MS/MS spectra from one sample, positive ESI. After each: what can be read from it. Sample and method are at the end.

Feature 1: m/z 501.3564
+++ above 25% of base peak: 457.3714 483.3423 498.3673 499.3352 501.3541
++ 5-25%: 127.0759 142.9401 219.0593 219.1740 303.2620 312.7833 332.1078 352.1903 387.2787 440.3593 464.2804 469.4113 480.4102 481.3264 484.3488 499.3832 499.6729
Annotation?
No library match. Formula: undetermined. Fragments with one fitting formula: 127.0759 C7H11O2+. tR 639 s.

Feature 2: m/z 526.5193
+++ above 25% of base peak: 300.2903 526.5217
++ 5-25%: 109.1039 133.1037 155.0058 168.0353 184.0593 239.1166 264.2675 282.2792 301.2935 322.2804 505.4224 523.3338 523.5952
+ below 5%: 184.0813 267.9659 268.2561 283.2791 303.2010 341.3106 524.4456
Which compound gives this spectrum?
Tentative composition C33H68NO3+. tR 640 s.

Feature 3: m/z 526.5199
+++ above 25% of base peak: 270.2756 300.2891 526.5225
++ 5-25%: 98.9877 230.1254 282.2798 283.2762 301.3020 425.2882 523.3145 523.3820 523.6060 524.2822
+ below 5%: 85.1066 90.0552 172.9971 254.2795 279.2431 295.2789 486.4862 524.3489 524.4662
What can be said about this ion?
Tentative composition C33H68NO3+. tR 641 s.

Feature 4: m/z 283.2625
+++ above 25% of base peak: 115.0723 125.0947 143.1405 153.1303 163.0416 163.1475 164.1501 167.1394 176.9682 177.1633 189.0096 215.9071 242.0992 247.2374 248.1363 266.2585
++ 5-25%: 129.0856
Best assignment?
Composition C18H35O2+; not identified further. A better scan would help confirm this. Some main peaks are unassigned, so the spectrum may be mixed. tR 641 s.

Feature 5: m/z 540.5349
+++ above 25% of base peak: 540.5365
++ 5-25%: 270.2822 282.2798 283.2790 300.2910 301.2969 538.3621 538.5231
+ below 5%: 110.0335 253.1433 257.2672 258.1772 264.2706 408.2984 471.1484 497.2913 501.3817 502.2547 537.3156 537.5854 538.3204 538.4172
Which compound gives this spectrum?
Tentative composition C34H70NO3+. tR 641 s.

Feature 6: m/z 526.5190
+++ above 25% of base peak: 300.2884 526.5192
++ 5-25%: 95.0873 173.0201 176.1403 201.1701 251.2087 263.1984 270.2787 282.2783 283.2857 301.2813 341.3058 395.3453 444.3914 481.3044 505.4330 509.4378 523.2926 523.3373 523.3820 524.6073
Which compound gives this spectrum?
Tentative composition C33H68NO3+. tR 642 s.

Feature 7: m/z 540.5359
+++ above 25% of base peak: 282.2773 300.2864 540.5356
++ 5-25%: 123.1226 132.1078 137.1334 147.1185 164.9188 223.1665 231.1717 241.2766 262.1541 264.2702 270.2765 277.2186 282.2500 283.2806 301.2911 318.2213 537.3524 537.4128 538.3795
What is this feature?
Composition C34H70NO3+; not identified further. A better scan would help confirm this. tR 644 s.

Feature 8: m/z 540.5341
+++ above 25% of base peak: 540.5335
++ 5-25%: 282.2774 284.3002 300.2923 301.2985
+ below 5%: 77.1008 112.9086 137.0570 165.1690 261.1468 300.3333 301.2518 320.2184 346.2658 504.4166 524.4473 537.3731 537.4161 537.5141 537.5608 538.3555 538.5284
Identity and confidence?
Tentative composition C34H70NO3+. tR 646 s.

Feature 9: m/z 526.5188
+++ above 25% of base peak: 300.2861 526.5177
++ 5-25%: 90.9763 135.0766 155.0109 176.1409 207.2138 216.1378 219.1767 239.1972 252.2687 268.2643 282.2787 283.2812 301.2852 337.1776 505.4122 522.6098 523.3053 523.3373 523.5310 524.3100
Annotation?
Tentative composition C33H68NO3+. A better scan would help confirm this. tR 646 s.

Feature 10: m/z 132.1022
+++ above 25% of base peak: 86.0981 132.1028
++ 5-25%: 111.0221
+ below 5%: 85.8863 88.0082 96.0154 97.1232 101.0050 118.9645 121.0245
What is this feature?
Tentative composition C6H14NO2+. tR 646 s.

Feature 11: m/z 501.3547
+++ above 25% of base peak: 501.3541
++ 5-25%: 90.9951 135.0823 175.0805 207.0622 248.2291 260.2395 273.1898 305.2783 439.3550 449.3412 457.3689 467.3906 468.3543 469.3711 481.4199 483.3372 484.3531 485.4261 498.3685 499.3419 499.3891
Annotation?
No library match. Formula: undetermined. tR 651 s.

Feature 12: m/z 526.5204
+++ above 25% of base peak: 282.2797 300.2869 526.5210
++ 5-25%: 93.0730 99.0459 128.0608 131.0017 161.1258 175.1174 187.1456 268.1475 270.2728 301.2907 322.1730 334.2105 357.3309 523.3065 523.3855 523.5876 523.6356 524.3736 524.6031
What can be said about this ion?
Tentative composition C33H68NO3+. A better scan would help confirm this. tR 653 s.

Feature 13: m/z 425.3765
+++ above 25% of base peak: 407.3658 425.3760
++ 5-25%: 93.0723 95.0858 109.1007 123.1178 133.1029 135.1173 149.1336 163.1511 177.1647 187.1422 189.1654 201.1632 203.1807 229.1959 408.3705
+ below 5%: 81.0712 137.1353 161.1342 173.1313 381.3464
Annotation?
Composition C30H49O+; not identified further. tR 654 s.

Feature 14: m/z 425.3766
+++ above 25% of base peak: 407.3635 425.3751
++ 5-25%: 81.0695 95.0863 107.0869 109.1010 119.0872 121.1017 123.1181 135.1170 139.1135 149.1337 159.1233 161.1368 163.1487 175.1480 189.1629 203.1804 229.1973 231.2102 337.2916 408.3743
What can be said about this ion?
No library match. Formula: undetermined. Fragments with one fitting formula: 163.1487 C12H19+, 135.1170 C10H15+, 121.1017 C9H13+, 109.1010 C8H13+, 95.0863 C7H11+, 81.0695 C6H9+. tR 655 s.

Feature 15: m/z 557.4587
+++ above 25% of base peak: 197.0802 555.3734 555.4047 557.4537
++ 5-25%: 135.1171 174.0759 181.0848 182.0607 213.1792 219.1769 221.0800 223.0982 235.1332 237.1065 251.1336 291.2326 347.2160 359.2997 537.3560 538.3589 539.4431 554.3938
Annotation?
Tentative composition C36H61O4+. A better scan would help confirm this. tR 656 s.

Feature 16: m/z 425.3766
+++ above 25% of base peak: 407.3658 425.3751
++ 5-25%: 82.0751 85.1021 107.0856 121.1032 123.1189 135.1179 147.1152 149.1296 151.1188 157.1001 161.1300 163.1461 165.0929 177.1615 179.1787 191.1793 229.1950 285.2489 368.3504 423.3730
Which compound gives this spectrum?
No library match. Formula: undetermined. Mass differences fit H2O to 407.3658. Fragments with one fitting formula: 107.0856 C8H11+. tR 656 s.

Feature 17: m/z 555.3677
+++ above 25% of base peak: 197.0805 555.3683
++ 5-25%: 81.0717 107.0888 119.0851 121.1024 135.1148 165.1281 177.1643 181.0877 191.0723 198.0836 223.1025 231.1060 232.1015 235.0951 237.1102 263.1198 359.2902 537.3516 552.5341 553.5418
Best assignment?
Composition C34H51O6+; not identified further. tR 656 s.

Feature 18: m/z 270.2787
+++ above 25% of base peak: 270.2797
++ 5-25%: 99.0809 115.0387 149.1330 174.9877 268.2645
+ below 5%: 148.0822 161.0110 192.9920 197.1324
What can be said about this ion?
Tentative composition C17H36NO+. tR 658 s.

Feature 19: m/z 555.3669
+++ above 25% of base peak: 197.0801 [C10H13O4+] 552.5372 555.3711 [precursor]
++ 5-25%: 95.0860 [C7H11+] 109.1030 145.1008 [C11H13+] 163.1445 189.0882 198.0800 238.1154 282.2729 283.2795 299.0602 300.2873 537.3450 538.3532 538.3883 539.4540 541.4738 553.4005 553.5414
+ below 5%: 149.1320 [C11H17+]
Annotation?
Tentative composition C34H51O6+. Class: Prenol lipids. tR 659 s.

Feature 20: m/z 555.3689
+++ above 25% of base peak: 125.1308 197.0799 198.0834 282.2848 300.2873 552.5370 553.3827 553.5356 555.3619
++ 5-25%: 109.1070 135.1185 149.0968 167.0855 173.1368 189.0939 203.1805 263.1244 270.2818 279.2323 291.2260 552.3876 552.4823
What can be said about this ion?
Tentative composition C34H51O6+. A better scan would help confirm this. Some main peaks are unassigned, so the spectrum may be mixed. tR 662 s.

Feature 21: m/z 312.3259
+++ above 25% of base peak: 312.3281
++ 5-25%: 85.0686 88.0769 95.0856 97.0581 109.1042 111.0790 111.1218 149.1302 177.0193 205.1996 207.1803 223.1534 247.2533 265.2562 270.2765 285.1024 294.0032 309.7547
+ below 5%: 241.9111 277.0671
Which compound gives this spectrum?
Tentative composition C20H42NO+. A better scan would help confirm this. tR 663 s.

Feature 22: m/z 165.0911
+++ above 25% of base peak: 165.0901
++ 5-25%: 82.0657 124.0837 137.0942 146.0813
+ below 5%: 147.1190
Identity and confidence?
Composition C10H13O2+; not identified further. A better scan would help confirm this. tR 667 s.

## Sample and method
Source: Mus musculus
Mass spectrometer: maXis
Health: NASH driven HCC, TGFbrko
Strain: FVB
Antibiotics: none
Treatment: high-fat diet
Material: feces
Extract: ethanol-water (9:1)
Time: 5 months
Method: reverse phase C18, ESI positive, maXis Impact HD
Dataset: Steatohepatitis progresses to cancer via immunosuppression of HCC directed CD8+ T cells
